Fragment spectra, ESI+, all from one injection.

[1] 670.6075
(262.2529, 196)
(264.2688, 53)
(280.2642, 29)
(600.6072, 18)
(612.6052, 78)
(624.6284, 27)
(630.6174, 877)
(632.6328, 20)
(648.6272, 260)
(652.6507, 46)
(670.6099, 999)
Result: A weak lead: Cer 42:2;O2, C42H81NO3, [M+Na]+. Confidence 0.54. RT = 8.7 min.
Fragment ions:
- 262.2529 = C18H32N+
- 264.2688 = C18H34N+
- 670.6099 = precursor

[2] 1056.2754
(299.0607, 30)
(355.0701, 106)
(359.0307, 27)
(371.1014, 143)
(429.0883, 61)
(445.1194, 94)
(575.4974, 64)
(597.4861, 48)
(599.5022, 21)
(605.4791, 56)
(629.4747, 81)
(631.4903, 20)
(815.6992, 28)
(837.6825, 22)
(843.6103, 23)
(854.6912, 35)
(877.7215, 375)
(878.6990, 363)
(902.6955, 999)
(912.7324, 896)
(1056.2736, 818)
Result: Reads as siloxane background ion. A better scan would help confirm this. Confidence 0.93. RT = 8.7 min

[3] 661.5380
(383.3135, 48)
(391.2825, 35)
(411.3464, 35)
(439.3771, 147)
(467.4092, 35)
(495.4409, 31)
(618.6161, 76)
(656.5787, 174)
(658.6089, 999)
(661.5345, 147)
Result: The ion is C39H74NaO6+. This ion alone may not settle the call. Much of the strong signal is not assigned to this ion. RT = 8.8 min

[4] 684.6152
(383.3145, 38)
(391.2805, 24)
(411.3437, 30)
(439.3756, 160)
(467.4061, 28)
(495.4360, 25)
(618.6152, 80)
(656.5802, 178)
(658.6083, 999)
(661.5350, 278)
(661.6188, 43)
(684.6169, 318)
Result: Ion formula probably C41H82NO6+. RT = 8.8 min.
Fragment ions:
- 439.3756 = C27H51O4+
- 656.5802 = C39H78NO6+ loss of C2H4
- 684.6169 = precursor

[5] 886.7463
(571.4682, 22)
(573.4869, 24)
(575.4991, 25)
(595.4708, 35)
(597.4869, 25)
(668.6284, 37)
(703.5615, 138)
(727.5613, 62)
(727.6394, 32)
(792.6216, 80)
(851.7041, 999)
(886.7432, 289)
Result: The ion is C55H100NO7+. RT = 8.9 min

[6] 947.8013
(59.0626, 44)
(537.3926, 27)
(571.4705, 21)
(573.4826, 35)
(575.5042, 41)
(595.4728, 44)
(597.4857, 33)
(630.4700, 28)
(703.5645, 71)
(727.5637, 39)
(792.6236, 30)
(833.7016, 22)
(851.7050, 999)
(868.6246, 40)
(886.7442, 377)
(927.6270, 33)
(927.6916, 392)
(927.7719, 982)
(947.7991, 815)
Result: Ion formula probably C60H108NaO6+. RT = 8.9 min

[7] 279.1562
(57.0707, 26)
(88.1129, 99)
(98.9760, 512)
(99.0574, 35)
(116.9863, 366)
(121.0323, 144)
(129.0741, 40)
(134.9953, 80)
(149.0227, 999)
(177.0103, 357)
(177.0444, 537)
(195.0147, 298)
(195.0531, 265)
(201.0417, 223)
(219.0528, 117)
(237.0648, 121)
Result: Ion formula probably C16H23O4+. A better scan would help confirm this. Much of the strong signal is not assigned to this ion. RT = 8.9 min

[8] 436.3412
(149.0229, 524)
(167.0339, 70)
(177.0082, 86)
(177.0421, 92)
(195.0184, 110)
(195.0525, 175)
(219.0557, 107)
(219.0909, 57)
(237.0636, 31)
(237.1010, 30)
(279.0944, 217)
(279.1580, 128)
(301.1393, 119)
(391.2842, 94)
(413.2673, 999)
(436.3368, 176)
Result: The ion is C26H46NO4+. A better scan would help confirm this. Much of the strong signal is not assigned to this ion. RT = 8.9 min

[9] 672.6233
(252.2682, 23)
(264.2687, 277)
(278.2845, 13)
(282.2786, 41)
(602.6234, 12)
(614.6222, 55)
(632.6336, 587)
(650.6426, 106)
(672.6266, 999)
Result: Likely formula C42H83NO3 ([M+Na]+, ion C42H83NNaO3+). Class: Sphingolipids. Confidence 0.96. RT = 8.9 min.
Fragment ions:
- 264.2687 = C18H34N+
- 282.2786 = C18H36NO+
- 672.6266 = precursor

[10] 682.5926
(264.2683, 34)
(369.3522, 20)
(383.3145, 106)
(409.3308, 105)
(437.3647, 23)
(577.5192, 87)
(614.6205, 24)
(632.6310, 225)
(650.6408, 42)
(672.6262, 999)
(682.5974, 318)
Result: The ion is C41H80NO6+. Much of the strong signal is not assigned to this ion. RT = 8.9 min

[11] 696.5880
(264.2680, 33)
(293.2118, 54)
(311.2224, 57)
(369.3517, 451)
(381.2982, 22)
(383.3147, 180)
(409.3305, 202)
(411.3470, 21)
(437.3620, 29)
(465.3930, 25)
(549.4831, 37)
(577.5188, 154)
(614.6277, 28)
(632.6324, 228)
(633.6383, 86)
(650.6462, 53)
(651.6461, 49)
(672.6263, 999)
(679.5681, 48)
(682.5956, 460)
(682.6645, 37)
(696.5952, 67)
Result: Ion formula probably C45H78NO4+. A better scan would help confirm this. RT = 8.9 min

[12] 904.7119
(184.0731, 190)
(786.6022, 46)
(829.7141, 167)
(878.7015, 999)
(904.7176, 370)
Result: A weak lead: PC O-46:6, C54H98NO7P, [M+H]+. A better scan would help confirm this. Confidence 0.68. RT = 8.9 min.
Fragment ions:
- 184.0731 = C5H15NO4P+
- 878.7015 = C52H97NO7P+ loss of C2H2
- 904.7176 = precursor

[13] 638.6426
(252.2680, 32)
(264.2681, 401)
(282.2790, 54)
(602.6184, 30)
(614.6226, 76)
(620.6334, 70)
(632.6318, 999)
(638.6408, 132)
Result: The ion is C41H84NO3+. Much of the strong signal is not assigned to this ion. RT = 8.9 min

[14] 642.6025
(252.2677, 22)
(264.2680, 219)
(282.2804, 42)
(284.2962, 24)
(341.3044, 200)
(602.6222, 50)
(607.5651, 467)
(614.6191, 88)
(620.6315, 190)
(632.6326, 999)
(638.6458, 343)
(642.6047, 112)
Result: The ion is C39H80NO5+. Much of the strong signal is not assigned to this ion. RT = 8.9 min

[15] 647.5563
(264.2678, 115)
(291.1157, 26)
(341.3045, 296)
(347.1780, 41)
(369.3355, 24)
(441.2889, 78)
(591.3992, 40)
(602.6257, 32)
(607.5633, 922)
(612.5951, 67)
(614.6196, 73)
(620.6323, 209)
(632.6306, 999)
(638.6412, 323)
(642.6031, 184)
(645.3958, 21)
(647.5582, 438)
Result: The ion is C39H76NaO5+. This ion alone may not settle the call. RT = 8.9 min

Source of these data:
Sample metadata: run type: pooled QC
Dataset: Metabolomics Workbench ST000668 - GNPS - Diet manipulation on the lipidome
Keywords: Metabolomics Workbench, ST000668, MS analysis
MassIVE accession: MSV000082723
